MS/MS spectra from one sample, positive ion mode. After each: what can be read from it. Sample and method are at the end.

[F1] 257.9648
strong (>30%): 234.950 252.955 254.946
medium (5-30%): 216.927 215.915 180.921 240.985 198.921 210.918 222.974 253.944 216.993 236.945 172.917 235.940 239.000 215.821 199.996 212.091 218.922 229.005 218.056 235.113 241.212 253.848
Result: Likely inorganic or metal-containing ion. (p = 0.65). RT 867 s.

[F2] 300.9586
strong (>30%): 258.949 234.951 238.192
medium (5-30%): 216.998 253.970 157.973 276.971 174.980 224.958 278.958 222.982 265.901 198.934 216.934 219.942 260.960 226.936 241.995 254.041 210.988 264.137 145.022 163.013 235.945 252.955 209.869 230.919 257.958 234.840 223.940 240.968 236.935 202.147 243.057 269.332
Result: Likely inorganic or metal-containing ion. (p = 0.65). RT 768 s.

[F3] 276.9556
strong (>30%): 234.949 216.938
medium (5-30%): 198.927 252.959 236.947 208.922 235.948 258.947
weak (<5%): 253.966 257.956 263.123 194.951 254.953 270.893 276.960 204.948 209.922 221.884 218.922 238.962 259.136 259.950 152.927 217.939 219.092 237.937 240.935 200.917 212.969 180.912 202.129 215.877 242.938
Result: Likely inorganic or metal-containing ion. (p = 0.80). RT 761 s.

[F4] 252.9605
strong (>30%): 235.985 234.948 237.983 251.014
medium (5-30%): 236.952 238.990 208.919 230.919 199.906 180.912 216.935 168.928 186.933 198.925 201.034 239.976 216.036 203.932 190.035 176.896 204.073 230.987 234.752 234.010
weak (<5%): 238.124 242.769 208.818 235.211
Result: Likely inorganic or metal-containing ion. (p = 0.65). RT 754 s.

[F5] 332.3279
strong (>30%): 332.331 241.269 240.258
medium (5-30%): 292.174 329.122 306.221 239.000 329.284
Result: Best ion formula, uncertain: C23H42N+. A better scan would help confirm this. Some main peaks are unassigned, so the spectrum may be mixed. RT 707 s.

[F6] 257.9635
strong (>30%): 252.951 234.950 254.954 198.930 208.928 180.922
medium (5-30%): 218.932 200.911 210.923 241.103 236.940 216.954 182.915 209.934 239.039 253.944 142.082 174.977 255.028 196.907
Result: Likely inorganic or metal-containing ion. (p = 0.65). RT 743 s.

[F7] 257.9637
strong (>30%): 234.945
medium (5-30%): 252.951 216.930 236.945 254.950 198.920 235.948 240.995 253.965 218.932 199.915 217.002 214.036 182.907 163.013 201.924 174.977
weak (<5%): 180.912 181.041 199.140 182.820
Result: Likely inorganic or metal-containing ion. (p = 0.65). RT 769 s.

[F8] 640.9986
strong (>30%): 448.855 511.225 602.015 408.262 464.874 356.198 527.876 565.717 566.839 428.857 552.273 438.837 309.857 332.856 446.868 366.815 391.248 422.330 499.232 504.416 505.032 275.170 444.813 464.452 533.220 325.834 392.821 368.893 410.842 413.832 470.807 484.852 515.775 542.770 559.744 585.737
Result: Likely inorganic or metal-containing ion. (p = 0.65). RT 776 s.

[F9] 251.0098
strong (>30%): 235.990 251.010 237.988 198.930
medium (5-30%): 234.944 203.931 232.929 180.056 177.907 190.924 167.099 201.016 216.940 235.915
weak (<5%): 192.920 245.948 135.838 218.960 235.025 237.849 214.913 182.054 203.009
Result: Likely inorganic or metal-containing ion. (p = 0.65). RT 788 s.

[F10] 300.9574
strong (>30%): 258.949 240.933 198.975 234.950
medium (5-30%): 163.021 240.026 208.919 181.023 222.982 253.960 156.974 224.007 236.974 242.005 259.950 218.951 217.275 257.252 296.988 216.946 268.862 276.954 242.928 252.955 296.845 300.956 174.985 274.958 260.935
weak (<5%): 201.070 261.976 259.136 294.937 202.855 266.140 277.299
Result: Likely inorganic or metal-containing ion. (p = 0.65). RT 758 s.

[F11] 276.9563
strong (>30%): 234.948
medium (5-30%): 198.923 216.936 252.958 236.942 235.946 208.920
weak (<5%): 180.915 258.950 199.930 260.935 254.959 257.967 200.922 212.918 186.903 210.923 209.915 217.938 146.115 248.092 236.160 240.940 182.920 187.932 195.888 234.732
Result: Likely inorganic or metal-containing ion. (p = 0.80). RT 760 s.

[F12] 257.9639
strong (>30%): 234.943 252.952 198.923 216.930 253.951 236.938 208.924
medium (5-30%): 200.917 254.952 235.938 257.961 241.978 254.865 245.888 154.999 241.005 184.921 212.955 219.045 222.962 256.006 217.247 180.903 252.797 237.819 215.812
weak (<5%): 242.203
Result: Likely inorganic or metal-containing ion. (p = 0.65). RT 759 s.

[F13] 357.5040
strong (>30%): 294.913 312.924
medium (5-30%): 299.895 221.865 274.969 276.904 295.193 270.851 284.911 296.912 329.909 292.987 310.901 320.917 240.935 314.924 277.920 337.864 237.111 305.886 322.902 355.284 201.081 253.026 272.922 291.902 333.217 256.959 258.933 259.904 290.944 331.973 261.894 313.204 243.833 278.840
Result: Likely inorganic or metal-containing ion. (p = 0.65). RT 753 s.

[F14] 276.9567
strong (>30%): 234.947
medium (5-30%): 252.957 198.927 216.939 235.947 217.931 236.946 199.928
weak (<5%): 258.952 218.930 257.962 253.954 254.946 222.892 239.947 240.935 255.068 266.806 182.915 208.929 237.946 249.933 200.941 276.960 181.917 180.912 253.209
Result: Likely inorganic or metal-containing ion. (p = 0.80). RT 754 s.

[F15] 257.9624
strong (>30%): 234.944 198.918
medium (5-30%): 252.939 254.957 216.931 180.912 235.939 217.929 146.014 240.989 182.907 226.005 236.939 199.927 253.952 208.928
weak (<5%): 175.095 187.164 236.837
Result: Likely inorganic or metal-containing ion. (p = 0.65). RT 756 s.

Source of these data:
Organism: Cyanobacteria
MS platform: microTOF LC
Preparation in this study: Crude extracts and 75% and 100% MeOH fractions after C8 chromatography; analysed by LC-MS on a microTOF LC instrument.
Sample metadata: method: microTOF LC; material: culture extract; setting: freshwater
Project: Freshwater Cyanobacteria Crudes and Fractions University of Hawaii at Manoa
Keywords: Freshwater Cyanobacteria
